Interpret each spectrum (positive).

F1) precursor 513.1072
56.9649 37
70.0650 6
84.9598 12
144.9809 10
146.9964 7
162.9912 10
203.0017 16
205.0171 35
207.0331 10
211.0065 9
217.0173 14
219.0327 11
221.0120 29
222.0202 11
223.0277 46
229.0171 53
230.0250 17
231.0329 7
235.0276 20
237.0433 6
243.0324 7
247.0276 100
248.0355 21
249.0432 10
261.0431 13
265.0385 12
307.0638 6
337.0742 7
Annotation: Low-mass fragments fit 70.0650 C4H8N+. Candidate ion formulas, none certain: C22H25O12S+ 0.32. CE 80.

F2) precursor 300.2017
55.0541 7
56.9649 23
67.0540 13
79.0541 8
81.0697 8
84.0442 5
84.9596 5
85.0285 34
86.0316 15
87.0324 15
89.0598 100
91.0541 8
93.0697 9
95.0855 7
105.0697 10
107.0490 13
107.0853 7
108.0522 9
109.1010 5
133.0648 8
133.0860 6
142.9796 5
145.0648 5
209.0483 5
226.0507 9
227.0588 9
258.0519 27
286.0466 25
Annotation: Likely Hexaethylene glycol, OCCOCCOCCOCCOCCOCCO (C12H26O7, [M+NH4]+). Class: Organooxygen compounds. This scan alone may not settle the call. Estimated probability 0.83. CE 50.
Chance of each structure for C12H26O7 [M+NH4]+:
  Hexaethylene glycol, OCCOCCOCCOCCOCCOCCO (83%)
  something else (17%)
Peak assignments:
  m/z 55.0541 C4H7+
  m/z 67.0540 C5H7+
  m/z 79.0541 C6H7+
  m/z 81.0697 C6H9+
  m/z 85.0285 C4H5O2+
  m/z 89.0598 C4H9O2+
  m/z 91.0541 C7H7+
  m/z 93.0697 C7H9+
  m/z 95.0855 C7H11+
  m/z 105.0697 C8H9+
  m/z 107.0490 C7H7O+
  m/z 107.0853 C8H11+
  m/z 109.1010 C8H13+
  m/z 133.0648 C9H9O+
  m/z 133.0860 C6H13O3+
  m/z 145.0648 C10H9O+

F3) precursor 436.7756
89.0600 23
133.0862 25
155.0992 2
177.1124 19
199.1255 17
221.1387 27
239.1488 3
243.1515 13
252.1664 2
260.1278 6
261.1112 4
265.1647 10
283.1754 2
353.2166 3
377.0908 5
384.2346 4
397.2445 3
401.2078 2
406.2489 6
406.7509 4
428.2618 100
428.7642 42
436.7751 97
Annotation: Low-mass fragments fit 133.0862 C6H13O3+, 89.0600 C4H9O2+. CE 10.

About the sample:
Source given for the study: Homo sapiens
Project: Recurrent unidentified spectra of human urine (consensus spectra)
